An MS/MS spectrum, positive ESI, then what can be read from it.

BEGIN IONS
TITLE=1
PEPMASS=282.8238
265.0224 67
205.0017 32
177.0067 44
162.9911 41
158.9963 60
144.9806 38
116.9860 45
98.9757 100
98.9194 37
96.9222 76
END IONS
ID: No annotation. tR 50 s.

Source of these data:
Organism: Homo sapiens
Study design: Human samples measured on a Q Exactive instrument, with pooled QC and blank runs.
Run details: method: Q Exactive
Data set: data grenoble-08-06-2020-blabla
Accession: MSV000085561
